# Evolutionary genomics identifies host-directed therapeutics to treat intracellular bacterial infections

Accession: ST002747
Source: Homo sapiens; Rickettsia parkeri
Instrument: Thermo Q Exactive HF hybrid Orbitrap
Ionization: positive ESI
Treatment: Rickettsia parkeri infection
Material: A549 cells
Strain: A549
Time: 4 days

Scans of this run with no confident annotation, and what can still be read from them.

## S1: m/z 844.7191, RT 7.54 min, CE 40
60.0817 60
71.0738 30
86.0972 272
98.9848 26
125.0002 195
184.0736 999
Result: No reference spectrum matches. No confident formula. Low-mass fragments fit 86.0972 C5H12N+, 60.0817 C3H10N+. The spectrum may be mixed.

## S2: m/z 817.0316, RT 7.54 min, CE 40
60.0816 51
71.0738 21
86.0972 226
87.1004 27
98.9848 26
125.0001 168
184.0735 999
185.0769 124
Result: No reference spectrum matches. No confident formula. Low-mass fragments fit 86.0972 C5H12N+, 60.0816 C3H10N+. The spectrum may be mixed.

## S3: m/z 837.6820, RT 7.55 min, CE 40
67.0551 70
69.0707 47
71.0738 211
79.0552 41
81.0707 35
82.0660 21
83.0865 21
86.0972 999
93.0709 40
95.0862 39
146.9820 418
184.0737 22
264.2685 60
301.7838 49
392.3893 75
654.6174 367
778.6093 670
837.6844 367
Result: C47H95N2NaO6P+; most likely C47H95N2O6P as [M+Na]+. No structure assigned. Estimated probability 0.84.
Peak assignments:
67.0551: C5H7+
69.0707: C5H9+
79.0552: C6H7+
86.0972: C5H12N+
93.0709: C7H9+
264.2685: C16H35NNa+
392.3893: C24H51NNaO+
837.6844: C47H95N2NaO6P+ precursor

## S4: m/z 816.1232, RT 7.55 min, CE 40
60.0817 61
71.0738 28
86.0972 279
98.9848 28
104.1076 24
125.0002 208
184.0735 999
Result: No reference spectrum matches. No confident formula. Low-mass fragments fit 86.0972 C5H12N+, 60.0817 C3H10N+. The spectrum may be mixed.

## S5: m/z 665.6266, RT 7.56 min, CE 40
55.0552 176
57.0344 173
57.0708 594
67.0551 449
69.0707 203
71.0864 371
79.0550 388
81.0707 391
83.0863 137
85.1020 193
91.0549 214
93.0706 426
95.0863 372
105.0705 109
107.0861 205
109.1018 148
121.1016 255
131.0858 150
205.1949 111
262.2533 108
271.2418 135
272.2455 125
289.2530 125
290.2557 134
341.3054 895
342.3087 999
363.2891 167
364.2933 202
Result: The ion is C42H82NO4+. The selected precursor is its M+1 isotope peak. Estimated probability 0.97. The spectrum may be mixed.

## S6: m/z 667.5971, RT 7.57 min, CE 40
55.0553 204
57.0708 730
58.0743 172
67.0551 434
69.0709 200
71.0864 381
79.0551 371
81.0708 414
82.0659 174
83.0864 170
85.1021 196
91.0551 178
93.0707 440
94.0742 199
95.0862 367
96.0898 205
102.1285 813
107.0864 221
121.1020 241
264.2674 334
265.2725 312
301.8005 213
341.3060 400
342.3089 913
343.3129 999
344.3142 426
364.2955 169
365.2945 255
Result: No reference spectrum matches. No confident formula. Low-mass fragments fit 121.1020 C9H13+, 107.0864 C8H11+, 102.1285 C6H16N+, 95.0862 C7H11+, 93.0707 C7H9+, 91.0551 C7H7+, 85.1021 C6H13+, 83.0864 C6H11+, 82.0659 C5H8N+, 81.0708 C6H9+, 79.0551 C6H7+, 71.0864 C5H11+, 69.0709 C5H9+, 67.0551 C5H7+, 57.0708 C4H9+.

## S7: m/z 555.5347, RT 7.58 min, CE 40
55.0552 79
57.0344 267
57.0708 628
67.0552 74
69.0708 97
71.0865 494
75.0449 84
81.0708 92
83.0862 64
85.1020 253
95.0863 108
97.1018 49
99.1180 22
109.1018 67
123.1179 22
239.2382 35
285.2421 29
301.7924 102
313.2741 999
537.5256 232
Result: The ion is C35H71O4+. Estimated probability 1.00.
Peak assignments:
55.0552: C4H7+
57.0344: C3H5O+
57.0708: C4H9+
67.0552: C5H7+
69.0708: C5H9+
71.0865: C5H11+
75.0449: C3H7O2+
81.0708: C6H9+
83.0862: C6H11+
85.1020: C6H13+
95.0863: C7H11+
97.1018: C7H13+
109.1018: C8H13+

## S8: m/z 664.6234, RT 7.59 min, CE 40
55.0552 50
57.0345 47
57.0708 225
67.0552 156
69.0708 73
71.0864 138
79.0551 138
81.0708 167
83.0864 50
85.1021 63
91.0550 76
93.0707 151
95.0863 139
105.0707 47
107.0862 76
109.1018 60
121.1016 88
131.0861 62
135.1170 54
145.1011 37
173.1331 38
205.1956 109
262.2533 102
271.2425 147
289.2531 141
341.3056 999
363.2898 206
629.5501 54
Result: The ion is C42H82NO4+. This scan alone may not settle the call. The spectrum may be mixed.

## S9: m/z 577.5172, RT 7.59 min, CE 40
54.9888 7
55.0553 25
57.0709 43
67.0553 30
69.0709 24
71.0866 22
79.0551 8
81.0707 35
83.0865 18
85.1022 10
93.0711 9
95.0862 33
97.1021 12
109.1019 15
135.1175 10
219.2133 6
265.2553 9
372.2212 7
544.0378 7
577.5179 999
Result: Ion formula probably C35H70NaO4+.
Peak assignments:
55.0553: C4H7+
57.0709: C4H9+
67.0553: C5H7+
69.0709: C5H9+
71.0866: C5H11+
79.0551: C6H7+
81.0707: C6H9+
83.0865: C6H11+
85.1022: C6H13+
93.0711: C7H9+
95.0862: C7H11+
97.1021: C7H13+
109.1019: C8H13+
135.1175: C10H15+
577.5179: C35H70NaO4+ precursor

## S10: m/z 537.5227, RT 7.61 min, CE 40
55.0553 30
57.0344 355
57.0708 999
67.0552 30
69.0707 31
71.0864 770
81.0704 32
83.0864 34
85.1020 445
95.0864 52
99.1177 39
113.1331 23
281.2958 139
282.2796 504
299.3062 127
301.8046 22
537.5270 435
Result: Ion formula probably C35H69O3+. Estimated probability 0.60.
Peak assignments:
57.0344: C3H5O+
57.0708: C4H9+
71.0864: C5H11+
85.1020: C6H13+
95.0864: C7H11+
537.5270: C35H69O3+ precursor

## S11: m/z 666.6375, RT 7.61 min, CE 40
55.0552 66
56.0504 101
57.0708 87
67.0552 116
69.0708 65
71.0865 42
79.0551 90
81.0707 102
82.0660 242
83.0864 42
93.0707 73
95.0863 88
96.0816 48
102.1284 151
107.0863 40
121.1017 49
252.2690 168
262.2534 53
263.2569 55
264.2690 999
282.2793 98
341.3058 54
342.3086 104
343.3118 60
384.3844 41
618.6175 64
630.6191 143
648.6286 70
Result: The ion is C42H84NO4+. The spectrum may be mixed.

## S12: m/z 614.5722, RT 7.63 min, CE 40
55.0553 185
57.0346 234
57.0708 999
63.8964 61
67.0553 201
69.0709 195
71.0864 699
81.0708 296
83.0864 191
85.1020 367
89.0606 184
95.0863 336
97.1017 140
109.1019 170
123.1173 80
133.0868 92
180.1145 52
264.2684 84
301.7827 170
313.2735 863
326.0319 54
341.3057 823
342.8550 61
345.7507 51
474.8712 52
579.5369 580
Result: Ion formula probably C37H76NO5+.
Peak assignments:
55.0553: C4H7+
57.0346: C3H5O+
57.0708: C4H9+
67.0553: C5H7+
69.0709: C5H9+
71.0864: C5H11+
81.0708: C6H9+
83.0864: C6H11+
85.1020: C6H13+
95.0863: C7H11+
97.1017: C7H13+
109.1019: C8H13+
123.1173: C9H15+
579.5369: C37H71O4+ (H2O + NH3 lost)

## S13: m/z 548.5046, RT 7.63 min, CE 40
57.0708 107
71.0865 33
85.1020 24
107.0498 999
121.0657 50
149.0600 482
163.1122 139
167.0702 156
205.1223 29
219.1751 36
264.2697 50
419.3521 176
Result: [M+NH4]+ of C35H62O3; probably Irganox 1076, CCCCCCCCCCCCCCCCCCOC(=O)CCc1cc(C(C)(C)C)c(O)c(C(C)(C)C)c1 or a near isomer. Estimated probability 0.82.
Structure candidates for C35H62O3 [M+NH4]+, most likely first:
Irganox 1076, CCCCCCCCCCCCCCCCCCOC(=O)CCc1cc(C(C)(C)C)c(O)c(C(C)(C)C)c1, p=0.82
none of these, p=0.18
Peak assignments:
57.0708: C4H9+
107.0498: C7H7O+
121.0657: C8H9O+
149.0600: C9H9O2+
163.1122: C11H15O+
264.2697: C18H34N+

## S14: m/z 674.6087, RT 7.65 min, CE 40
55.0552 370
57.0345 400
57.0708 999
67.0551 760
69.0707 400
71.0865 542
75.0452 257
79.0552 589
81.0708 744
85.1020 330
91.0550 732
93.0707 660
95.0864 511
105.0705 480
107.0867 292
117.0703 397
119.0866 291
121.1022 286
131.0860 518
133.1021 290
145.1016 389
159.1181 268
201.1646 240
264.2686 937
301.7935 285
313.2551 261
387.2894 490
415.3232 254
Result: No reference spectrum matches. No confident formula. Low-mass fragments fit 159.1181 C12H15+, 145.1016 C11H13+, 133.1021 C10H13+, 131.0860 C10H11+, 121.1022 C9H13+, 119.0866 C9H11+, 117.0703 C9H9+, 107.0867 C8H11+, 105.0705 C8H9+, 95.0864 C7H11+, 93.0707 C7H9+, 91.0550 C7H7+, 85.1020 C6H13+, 81.0708 C6H9+, 79.0552 C6H7+, 71.0865 C5H11+, 69.0707 C5H9+, 67.0551 C5H7+.

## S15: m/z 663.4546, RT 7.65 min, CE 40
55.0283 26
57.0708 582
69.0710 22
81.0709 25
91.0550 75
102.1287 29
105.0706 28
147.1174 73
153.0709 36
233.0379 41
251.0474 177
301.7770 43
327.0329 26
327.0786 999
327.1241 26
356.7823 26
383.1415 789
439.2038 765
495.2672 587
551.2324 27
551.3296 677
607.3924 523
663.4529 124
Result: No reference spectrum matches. No confident formula. Low-mass fragments fit 147.1174 C11H15+, 91.0550 C7H7+, 57.0708 C4H9+.

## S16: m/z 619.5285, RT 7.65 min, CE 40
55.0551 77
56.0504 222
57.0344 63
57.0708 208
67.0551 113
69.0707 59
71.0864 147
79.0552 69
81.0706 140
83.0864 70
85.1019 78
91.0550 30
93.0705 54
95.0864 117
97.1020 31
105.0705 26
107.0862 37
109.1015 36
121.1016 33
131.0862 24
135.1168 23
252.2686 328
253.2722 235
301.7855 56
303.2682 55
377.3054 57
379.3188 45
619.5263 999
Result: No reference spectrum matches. No confident formula. Low-mass fragments fit 131.0862 C10H11+, 121.1016 C9H13+, 109.1015 C8H13+, 107.0862 C8H11+, 105.0705 C8H9+, 97.1020 C7H13+, 95.0864 C7H11+, 93.0705 C7H9+, 91.0550 C7H7+, 85.1019 C6H13+, 83.0864 C6H11+, 81.0706 C6H9+, 79.0552 C6H7+, 71.0864 C5H11+, 69.0707 C5H9+, 67.0551 C5H7+, 57.0708 C4H9+, 57.0344 C3H5O+, 56.0504 C3H6N+, 55.0551 C4H7+.

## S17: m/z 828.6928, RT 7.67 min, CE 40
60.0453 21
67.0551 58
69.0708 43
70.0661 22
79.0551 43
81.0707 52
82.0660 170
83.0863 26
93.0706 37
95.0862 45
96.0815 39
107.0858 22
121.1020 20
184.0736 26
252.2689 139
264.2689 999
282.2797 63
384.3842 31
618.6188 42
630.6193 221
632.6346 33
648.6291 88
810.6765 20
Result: The ion is C48H94NO9+.

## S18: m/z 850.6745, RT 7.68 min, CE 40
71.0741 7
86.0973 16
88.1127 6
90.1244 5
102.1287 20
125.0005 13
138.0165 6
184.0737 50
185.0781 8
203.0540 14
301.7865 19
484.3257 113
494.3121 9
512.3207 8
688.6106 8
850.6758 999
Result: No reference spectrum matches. No confident formula. Low-mass fragments fit 102.1287 C6H16N+, 88.1127 C5H14N+, 86.0973 C5H12N+.

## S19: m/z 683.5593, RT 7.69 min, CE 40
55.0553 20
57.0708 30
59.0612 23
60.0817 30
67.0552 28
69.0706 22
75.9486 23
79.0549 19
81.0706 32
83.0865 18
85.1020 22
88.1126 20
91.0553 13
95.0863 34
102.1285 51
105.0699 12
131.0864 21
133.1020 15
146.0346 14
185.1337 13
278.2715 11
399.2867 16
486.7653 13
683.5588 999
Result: Ion formula probably C42H76NaO5+. Another ion of the same compound would help confirm this. Estimated probability 0.90.
Peak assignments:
55.0553: C4H7+
57.0708: C4H9+
67.0552: C5H7+
69.0706: C5H9+
79.0549: C6H7+
81.0706: C6H9+
83.0865: C6H11+
85.1020: C6H13+
91.0553: C7H7+
95.0863: C7H11+
105.0699: C8H9+
131.0864: C10H11+
133.1020: C10H13+
146.0346: C7H7NaO2+•
185.1337: C14H17+
683.5588: C42H76NaO5+ precursor
